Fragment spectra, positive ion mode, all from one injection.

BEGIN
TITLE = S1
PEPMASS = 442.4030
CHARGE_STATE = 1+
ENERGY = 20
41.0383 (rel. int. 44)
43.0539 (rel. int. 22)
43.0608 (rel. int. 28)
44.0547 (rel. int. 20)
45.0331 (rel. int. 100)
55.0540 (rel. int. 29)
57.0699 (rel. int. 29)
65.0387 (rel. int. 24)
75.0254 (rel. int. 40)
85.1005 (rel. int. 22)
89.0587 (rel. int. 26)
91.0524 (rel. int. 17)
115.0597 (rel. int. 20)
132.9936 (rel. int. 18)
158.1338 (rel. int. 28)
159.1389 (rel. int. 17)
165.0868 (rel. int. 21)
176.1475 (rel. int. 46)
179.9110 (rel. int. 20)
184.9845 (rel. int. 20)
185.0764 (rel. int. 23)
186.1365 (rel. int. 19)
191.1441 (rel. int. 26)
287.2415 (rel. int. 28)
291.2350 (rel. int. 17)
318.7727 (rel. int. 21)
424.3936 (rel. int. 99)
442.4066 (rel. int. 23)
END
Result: Neutral losses: H2O to 424.3936. Fragments with one fitting formula: 89.0587 C4H9O2+, 85.1005 C6H13+, 57.0699 C4H9+, 55.0540 C4H7+, 45.0331 C2H5O+, 43.0539 C3H7+, 41.0383 C3H5+. Possible markers: 89.0587 (polyethylene glycol unit). No confident formula. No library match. tR 900 s.

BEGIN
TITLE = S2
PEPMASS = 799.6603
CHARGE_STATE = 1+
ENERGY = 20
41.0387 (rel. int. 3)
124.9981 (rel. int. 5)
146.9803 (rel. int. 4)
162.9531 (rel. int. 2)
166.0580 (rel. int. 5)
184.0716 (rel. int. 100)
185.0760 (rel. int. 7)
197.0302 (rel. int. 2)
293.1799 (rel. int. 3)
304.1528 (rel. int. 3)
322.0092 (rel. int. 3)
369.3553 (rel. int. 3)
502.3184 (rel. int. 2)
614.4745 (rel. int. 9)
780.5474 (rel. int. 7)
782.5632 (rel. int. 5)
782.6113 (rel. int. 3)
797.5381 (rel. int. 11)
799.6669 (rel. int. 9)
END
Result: Likely the lipid SM 41:2;O2 (C46H91N2O6P, [M+H]+). tR 900 s.
Fragment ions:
  184.0716 = C5H15NO4P+
  799.6669 = C46H92N2O6P+ (precursor)

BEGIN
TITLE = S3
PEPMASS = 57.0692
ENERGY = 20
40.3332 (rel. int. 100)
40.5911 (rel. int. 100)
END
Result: Best ion formula, uncertain: C4H9+. May be an in-source fragment. Much of the strong signal is not assigned to this ion. tR 903 s.

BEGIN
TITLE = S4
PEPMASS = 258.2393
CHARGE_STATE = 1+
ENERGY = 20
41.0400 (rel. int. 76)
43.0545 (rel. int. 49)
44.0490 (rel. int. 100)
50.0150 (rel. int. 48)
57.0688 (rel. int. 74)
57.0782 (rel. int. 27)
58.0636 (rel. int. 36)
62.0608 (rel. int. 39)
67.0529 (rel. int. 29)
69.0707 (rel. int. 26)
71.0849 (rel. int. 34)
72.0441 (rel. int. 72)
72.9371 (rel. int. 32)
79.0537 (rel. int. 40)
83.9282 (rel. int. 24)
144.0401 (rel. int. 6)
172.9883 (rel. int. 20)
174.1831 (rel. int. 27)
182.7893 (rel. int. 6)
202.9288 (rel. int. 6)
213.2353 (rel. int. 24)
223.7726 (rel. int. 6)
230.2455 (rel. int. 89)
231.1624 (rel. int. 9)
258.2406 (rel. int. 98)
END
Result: Ion C15H32NO2+, likely [M+H]+ of C15H31NO2; structure open. This scan alone may not settle the call. tR 907 s.
Chance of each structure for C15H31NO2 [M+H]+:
  CCCCCCCCCCCCN(C=O)CCO (in silico) 0.10
  something else 0.90
Fragment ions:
  43.0545 = C3H7+
  44.0490 = C2H6N+
  50.0150 = C4H2+•
  57.0688 = C4H9+
  67.0529 = C5H7+ loss of C10H25NO2
  71.0849 = C5H11+ loss of C10H21NO2
  72.0441 = C3H6NO+ loss of C12H26O
  79.0537 = C6H7+ loss of C9H25NO2
  174.1831 = C10H24NO+ loss of C5H8O
  230.2455 = C14H32NO+ loss of CO
  258.2406 = C15H32NO2+ (precursor)

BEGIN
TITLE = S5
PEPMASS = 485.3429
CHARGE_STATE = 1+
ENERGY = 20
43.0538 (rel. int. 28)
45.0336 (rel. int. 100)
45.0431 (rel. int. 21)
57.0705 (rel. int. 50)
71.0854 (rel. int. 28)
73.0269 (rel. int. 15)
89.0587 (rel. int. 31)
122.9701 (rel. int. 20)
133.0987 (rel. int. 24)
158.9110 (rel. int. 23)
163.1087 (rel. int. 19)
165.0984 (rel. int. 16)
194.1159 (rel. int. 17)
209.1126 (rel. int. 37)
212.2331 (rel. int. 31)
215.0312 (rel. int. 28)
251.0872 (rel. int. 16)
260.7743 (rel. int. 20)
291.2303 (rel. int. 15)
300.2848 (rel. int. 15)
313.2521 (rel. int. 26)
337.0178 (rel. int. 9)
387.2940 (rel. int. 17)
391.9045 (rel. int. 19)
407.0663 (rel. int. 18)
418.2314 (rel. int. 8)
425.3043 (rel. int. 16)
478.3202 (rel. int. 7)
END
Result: Fragments with one fitting formula: 89.0587 C4H9O2+, 71.0854 C5H11+, 45.0336 C2H5O+, 43.0538 C3H7+. Possible markers: 89.0587 (polyethylene glycol unit). No confident formula. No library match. tR 909 s.

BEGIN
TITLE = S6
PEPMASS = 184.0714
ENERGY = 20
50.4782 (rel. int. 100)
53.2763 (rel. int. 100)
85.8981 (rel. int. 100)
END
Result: The ion is C5H15NO4P+. May be an in-source fragment. Much of the strong signal is not assigned to this ion. tR 910 s.

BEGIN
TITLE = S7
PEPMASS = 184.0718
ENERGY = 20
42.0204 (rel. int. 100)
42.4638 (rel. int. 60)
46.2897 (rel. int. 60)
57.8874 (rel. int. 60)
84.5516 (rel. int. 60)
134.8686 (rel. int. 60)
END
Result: The ion is C5H15NO4P+. May be an in-source fragment. Much of the strong signal is not assigned to this ion. tR 910 s.

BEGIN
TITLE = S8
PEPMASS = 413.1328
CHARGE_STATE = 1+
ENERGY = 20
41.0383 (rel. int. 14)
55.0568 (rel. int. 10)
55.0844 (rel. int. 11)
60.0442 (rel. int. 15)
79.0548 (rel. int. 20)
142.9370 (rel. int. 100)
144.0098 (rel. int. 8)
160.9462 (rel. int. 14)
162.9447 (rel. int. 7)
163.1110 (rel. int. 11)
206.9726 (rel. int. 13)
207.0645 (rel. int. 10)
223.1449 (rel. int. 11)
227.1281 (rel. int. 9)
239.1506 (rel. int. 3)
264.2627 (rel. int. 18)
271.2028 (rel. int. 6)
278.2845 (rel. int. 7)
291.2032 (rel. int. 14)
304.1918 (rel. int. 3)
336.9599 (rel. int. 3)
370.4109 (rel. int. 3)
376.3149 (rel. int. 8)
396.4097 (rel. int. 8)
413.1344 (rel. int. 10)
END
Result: Fragments with one fitting formula: 163.1110 C11H15O+, 60.0442 C2H6NO+, 41.0383 C3H5+. No confident formula. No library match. tR 912 s.

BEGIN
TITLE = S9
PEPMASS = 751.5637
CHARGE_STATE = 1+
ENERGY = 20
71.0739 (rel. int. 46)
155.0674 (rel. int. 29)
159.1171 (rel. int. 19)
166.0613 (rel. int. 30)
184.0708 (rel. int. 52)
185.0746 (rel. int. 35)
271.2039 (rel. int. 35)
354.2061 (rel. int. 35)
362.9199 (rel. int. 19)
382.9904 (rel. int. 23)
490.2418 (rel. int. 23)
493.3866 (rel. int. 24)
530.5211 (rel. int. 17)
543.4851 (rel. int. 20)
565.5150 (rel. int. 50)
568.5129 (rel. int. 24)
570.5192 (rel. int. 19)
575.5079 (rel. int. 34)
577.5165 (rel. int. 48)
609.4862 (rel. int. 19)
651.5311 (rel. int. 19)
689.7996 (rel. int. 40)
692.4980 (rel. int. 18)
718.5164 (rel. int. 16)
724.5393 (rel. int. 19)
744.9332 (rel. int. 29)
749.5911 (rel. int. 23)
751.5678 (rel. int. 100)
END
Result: Best ion formula, uncertain: C41H81N2NaO6P+. This scan alone may not settle the call. tR 912 s.

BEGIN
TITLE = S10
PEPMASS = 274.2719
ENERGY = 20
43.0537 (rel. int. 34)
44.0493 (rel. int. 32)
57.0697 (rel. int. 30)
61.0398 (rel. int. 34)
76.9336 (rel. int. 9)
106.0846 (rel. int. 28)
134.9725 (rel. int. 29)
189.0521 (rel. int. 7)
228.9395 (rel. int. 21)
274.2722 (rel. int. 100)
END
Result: Best ion formula, uncertain: C16H36NO2+. tR 914 s.
Chance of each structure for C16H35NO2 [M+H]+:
  Lauryldiethanolamine, CCCCCCCCCCCCN(CCO)CCO 0.15
  something else 0.85
Fragment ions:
  43.0537 = C3H7+
  44.0493 = C2H6N+
  57.0697 = C4H9+
  106.0846 = C4H12NO2+ loss of C12H24
  274.2722 = C16H36NO2+ (precursor)

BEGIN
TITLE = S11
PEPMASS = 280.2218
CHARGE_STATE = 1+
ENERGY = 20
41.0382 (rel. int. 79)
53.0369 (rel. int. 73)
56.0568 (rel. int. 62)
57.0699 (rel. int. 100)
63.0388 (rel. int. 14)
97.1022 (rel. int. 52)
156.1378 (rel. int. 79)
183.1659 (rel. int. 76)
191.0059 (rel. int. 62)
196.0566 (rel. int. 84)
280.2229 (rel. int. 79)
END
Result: The ion is C15H31NNaO2+. Another ion of the same compound would help confirm this. tR 915 s.

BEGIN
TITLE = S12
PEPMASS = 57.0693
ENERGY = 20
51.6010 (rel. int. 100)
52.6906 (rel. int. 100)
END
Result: Best ion formula, uncertain: C4H9+. May be an in-source fragment. Much of the strong signal is not assigned to this ion. tR 917 s.

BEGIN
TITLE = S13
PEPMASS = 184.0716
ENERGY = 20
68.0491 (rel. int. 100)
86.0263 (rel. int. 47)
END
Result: The ion is C5H15NO4P+. May be an in-source fragment. tR 923 s.
Fragment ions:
  68.0491 = C4H6N+ loss of CH9O4P

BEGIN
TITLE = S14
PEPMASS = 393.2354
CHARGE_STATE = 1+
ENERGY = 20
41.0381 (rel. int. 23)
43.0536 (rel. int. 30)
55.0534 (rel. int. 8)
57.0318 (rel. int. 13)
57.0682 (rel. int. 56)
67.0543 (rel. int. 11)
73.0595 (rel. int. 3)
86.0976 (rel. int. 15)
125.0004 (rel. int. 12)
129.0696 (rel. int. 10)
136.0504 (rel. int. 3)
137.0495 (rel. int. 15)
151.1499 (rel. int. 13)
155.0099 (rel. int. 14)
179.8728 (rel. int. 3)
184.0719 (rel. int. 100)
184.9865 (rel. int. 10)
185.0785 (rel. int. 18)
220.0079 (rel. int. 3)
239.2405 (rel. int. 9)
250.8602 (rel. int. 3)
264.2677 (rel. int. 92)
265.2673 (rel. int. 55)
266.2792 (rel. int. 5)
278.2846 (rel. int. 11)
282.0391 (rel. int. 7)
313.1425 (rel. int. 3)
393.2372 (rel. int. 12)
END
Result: Fragments with one fitting formula: 67.0543 C5H7+, 55.0534 C4H7+, 43.0536 C3H7+, 41.0381 C3H5+. No confident formula. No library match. tR 923 s.

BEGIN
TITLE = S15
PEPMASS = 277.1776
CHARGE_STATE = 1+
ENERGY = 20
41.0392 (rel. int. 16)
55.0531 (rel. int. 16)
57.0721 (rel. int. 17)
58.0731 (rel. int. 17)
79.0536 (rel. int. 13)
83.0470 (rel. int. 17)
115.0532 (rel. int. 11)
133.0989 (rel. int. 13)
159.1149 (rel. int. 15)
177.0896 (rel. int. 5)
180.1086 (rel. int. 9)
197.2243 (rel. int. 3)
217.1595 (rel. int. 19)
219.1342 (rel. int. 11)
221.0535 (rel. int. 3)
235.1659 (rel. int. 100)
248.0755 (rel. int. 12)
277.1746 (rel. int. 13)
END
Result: Best ion formula, uncertain: C17H25O3+. This scan alone may not settle the call. Much of the strong signal is not assigned to this ion. tR 925 s.

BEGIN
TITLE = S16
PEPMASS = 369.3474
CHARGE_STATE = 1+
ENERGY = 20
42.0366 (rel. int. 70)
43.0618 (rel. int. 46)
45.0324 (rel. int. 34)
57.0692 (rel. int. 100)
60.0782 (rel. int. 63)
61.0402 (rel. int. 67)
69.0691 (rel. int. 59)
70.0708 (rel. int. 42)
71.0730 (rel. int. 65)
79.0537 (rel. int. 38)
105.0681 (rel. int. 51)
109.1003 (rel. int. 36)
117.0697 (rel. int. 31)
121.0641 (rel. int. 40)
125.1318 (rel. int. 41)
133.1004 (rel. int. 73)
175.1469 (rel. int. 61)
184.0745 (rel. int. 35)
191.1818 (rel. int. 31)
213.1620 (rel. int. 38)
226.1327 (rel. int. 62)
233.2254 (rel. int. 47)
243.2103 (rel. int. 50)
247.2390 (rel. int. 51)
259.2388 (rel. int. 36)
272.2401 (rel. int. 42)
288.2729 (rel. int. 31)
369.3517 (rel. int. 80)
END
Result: Fragments with one fitting formula: 133.1004 C10H13+, 125.1318 C9H17+, 121.0641 C8H9O+, 109.1003 C8H13+, 79.0537 C6H7+, 69.0691 C5H9+, 57.0692 C4H9+. No confident formula. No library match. tR 926 s.

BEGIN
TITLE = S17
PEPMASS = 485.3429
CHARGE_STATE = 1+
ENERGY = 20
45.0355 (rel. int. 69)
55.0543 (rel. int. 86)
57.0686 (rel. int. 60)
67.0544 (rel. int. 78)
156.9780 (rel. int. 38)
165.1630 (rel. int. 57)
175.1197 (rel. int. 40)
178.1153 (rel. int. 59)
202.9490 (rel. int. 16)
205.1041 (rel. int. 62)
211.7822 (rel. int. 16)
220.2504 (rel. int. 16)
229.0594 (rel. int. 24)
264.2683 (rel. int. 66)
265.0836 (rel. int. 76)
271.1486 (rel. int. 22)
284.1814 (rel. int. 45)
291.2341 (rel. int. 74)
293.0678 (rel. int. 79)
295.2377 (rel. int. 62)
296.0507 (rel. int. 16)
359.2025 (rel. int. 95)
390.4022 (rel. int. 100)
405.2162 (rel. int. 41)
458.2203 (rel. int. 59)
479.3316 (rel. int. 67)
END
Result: Best ion formula, uncertain: C27H49O7+. Much of the strong signal is not assigned to this ion. tR 932 s.

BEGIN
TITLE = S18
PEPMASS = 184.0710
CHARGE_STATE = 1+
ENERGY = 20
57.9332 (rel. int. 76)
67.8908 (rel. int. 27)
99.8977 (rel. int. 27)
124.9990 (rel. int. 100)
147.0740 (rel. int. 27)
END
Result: The ion is C5H15NO4P+. May be an in-source fragment. Much of the strong signal is not assigned to this ion. tR 936 s.

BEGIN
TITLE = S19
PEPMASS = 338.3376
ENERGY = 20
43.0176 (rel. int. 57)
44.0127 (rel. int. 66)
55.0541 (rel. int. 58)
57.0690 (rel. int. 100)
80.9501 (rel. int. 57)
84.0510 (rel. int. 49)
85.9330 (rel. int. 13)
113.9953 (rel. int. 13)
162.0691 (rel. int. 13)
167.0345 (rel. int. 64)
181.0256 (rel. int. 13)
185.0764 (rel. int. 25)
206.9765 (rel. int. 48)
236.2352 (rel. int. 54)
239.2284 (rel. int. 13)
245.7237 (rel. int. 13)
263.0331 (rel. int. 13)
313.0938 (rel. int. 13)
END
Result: Best ion formula, uncertain: C22H44NO+. This scan alone may not settle the call. tR 936 s.

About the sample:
Species: Homo sapiens
MS platform: Bruker TIMS tof MS
Extract: FASP residue (concentrate)
Material: urine
Sample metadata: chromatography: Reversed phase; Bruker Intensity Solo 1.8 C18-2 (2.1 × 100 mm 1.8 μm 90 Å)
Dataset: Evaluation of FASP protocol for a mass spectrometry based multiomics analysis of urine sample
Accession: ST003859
